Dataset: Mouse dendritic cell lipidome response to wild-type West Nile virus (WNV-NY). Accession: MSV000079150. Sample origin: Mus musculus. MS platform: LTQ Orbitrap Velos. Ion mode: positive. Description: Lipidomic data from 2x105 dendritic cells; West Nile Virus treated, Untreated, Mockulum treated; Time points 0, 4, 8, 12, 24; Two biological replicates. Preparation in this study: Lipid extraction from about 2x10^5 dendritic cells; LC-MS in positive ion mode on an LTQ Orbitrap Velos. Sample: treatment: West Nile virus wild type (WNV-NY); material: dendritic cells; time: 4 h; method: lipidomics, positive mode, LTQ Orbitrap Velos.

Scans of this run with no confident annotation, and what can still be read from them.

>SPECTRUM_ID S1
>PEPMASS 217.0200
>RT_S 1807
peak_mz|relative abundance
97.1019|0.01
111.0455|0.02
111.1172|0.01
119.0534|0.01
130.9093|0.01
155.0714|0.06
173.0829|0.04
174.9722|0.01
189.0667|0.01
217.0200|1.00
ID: Losses from the precursor: C3H6 to 174.9722. No confident formula. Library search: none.

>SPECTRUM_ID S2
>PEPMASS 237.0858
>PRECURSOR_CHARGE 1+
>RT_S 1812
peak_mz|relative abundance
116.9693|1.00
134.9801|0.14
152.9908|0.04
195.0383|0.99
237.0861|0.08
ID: Reads as calcium adduct ion (CaC8H21O3S+). (p = 0.93)

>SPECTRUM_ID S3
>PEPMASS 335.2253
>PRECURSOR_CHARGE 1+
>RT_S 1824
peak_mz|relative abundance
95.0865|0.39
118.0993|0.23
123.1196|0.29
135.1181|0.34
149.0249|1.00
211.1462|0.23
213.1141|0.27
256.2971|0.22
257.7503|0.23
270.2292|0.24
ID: Ion formula probably C20H31O4+. Class: Benzene and substituted derivatives. (p = 0.85).
Annotated peaks: m/z 95.0865 C7H11+; m/z 135.1181 C10H15+; m/z 149.0249 C8H5O3+; m/z 213.1141 C11H17O4+

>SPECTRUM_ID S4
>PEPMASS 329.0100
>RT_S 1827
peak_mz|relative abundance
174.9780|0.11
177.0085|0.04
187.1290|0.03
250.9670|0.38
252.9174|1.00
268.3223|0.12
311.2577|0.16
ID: Reads as inorganic or metal-containing ion. (p = 0.80)

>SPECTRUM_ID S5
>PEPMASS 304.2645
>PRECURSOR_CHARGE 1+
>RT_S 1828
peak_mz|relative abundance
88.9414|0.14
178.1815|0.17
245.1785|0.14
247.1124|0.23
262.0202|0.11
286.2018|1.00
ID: Ion formula probably C18H35NNaO+. Another ion of the same compound would help confirm this.

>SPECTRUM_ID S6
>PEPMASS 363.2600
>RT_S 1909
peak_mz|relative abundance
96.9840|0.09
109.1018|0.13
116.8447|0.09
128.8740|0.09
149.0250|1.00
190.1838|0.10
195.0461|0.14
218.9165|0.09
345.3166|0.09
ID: Small ions: 109.1018 C8H13+. Formula candidates: C19H39O4S+ (49% of fragment height). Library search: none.

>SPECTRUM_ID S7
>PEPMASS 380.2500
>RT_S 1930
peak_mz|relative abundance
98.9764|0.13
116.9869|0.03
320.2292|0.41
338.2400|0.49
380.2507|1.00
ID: Losses from the precursor: C2H2O to 338.2400, C2H4O2 to 320.2292. Formula candidates: C18H38NO5S+ (83% of fragment height). If C18H38NO5S+: fragment formulas: 338.2400 C16H36NO4S+, 320.2292 C16H34NO3S+, 98.9764 H3O4S+. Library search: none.

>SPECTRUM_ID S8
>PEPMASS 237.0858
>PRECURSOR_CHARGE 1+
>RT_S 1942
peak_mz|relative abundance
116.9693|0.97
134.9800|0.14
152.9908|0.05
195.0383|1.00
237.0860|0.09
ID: Reads as calcium adduct ion (CaC8H21O3S+). (p = 0.93)
